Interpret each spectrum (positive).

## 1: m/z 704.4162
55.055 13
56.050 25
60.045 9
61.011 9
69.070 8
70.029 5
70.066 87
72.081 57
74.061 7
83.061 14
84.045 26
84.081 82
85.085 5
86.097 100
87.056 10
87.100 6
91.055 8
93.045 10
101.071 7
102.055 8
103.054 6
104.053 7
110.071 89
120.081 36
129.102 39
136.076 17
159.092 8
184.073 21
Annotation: Low-mass fragments fit 110.071 C5H8N3+, 86.097 C5H12N+, 84.081 C5H10N+, 72.081 C4H10N+, 70.066 C4H8N+. Retention time: 2.6 min.

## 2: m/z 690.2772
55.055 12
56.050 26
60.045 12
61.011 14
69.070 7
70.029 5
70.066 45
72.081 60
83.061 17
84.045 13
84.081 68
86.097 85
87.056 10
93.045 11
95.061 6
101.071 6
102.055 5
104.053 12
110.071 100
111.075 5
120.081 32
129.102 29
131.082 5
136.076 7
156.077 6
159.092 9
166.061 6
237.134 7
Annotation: Low-mass fragments fit 110.071 C5H8N3+, 86.097 C5H12N+, 84.081 C5H10N+, 72.081 C4H10N+, 70.066 C4H8N+. Retention time: 2.5 min.

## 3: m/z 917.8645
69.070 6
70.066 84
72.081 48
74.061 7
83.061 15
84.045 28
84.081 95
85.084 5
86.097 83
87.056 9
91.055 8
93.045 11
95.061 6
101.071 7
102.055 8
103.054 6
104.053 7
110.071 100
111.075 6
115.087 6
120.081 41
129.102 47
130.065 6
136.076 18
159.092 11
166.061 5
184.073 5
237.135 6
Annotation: Low-mass fragments fit 110.071 C5H8N3+, 86.097 C5H12N+, 84.081 C5H10N+, 72.081 C4H10N+, 70.066 C4H8N+. Retention time: 2.5 min.

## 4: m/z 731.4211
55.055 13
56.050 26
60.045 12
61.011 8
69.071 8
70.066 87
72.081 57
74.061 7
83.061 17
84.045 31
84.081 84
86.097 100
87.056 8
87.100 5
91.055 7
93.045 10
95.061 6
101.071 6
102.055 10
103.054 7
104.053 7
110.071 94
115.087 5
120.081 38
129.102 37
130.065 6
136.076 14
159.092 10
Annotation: Low-mass fragments fit 110.071 C5H8N3+, 86.097 C5H12N+, 84.081 C5H10N+, 72.081 C4H10N+, 70.066 C4H8N+. Retention time: 2.5 min.

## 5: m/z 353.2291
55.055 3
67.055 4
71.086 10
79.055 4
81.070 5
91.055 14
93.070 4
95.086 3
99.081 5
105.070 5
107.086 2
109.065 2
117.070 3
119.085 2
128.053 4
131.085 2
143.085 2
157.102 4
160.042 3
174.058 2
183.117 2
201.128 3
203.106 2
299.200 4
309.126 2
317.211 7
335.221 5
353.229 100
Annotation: Mass differences fit H2O to 335.221, 2 H2O to 317.211, 3 H2O to 299.200. Low-mass fragments fit 105.070 C8H9+, 99.081 C6H11O+, 91.055 C7H7+, 81.070 C6H9+, 71.086 C5H11+. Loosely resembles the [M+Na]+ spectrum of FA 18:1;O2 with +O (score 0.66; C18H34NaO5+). Retention time: 2.6 min.

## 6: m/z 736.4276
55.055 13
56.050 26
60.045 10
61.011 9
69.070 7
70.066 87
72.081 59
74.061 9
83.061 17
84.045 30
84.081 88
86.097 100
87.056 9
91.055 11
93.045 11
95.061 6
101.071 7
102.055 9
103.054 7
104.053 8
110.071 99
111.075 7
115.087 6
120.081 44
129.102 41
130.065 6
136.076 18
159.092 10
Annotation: Low-mass fragments fit 110.071 C5H8N3+, 86.097 C5H12N+, 84.081 C5H10N+, 72.081 C4H10N+, 70.066 C4H8N+. Retention time: 2.6 min.

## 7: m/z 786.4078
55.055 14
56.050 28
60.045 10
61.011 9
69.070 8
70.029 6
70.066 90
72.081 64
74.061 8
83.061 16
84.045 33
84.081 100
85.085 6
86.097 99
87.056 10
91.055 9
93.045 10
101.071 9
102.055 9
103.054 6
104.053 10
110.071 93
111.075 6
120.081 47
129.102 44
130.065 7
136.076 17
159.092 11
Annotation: Low-mass fragments fit 110.071 C5H8N3+, 86.097 C5H12N+, 84.081 C5H10N+, 72.081 C4H10N+, 70.066 C4H8N+. Retention time: 2.6 min.

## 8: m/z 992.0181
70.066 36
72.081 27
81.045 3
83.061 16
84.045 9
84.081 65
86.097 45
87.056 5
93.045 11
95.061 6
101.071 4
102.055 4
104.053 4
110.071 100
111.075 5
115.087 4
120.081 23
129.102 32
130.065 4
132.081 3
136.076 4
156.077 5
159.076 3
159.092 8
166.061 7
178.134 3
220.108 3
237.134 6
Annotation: Low-mass fragments fit 110.071 C5H8N3+, 86.097 C5H12N+, 84.081 C5H10N+, 72.081 C4H10N+, 70.066 C4H8N+. Retention time: 2.5 min.

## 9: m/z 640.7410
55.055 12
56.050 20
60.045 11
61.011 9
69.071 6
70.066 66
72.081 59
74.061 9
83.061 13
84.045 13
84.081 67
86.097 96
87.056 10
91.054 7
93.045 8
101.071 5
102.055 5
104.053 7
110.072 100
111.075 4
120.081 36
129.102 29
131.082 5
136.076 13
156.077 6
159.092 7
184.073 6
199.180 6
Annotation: Low-mass fragments fit 110.072 C5H8N3+, 86.097 C5H12N+, 84.081 C5H10N+, 72.081 C4H10N+, 70.066 C4H8N+. Retention time: 2.7 min.

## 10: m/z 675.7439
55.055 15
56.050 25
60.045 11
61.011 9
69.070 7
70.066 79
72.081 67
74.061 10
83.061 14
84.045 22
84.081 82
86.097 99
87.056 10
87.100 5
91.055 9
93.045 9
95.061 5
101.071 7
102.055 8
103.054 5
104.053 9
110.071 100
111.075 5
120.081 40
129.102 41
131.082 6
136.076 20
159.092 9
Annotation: Low-mass fragments fit 110.071 C5H8N3+, 86.097 C5H12N+, 84.081 C5H10N+, 72.081 C4H10N+, 70.066 C4H8N+. Retention time: 2.6 min.

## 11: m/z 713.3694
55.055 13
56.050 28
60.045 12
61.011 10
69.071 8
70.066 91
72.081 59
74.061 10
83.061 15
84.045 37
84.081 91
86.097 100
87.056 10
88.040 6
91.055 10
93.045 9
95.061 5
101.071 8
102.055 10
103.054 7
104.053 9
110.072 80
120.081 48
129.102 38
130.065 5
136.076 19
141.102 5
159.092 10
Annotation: Low-mass fragments fit 110.072 C5H8N3+, 86.097 C5H12N+, 84.081 C5H10N+, 72.081 C4H10N+, 70.066 C4H8N+. Retention time: 2.5 min.

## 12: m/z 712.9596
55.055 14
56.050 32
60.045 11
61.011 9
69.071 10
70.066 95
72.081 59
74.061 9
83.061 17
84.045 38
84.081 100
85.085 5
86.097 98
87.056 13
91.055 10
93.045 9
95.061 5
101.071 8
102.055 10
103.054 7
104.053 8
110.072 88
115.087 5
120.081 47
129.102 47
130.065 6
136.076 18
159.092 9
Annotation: Low-mass fragments fit 110.072 C5H8N3+, 86.097 C5H12N+, 84.081 C5H10N+, 72.081 C4H10N+, 70.066 C4H8N+. Retention time: 2.6 min.

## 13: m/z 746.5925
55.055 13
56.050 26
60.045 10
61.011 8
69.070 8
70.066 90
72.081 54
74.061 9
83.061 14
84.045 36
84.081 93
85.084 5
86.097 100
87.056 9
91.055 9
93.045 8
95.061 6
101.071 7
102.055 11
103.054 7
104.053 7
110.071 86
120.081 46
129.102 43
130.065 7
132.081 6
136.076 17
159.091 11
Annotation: Low-mass fragments fit 110.071 C5H8N3+, 86.097 C5H12N+, 84.081 C5H10N+, 72.081 C4H10N+, 70.066 C4H8N+. Retention time: 2.6 min.

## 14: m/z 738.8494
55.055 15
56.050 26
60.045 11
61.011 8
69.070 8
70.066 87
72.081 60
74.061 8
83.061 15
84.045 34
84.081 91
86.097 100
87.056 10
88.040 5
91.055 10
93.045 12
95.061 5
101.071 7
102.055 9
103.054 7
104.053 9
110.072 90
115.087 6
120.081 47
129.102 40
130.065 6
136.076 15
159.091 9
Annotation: Low-mass fragments fit 110.072 C5H8N3+, 86.097 C5H12N+, 84.081 C5H10N+, 72.081 C4H10N+, 70.066 C4H8N+. Retention time: 2.6 min.

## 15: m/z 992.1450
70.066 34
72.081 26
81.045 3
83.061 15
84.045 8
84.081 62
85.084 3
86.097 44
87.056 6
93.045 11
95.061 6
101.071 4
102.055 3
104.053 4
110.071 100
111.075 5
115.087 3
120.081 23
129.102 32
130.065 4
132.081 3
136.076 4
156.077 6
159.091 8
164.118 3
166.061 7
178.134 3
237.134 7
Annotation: Low-mass fragments fit 110.071 C5H8N3+, 86.097 C5H12N+, 84.081 C5H10N+, 72.081 C4H10N+, 70.066 C4H8N+. Retention time: 2.6 min.

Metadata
Source: Golden Syrian hamster
MS platform: Q Exactive Plus
Method: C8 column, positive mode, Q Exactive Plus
Material: spleen
Health: infected with Leishmania donovani
Treatment: antibiotics
Study: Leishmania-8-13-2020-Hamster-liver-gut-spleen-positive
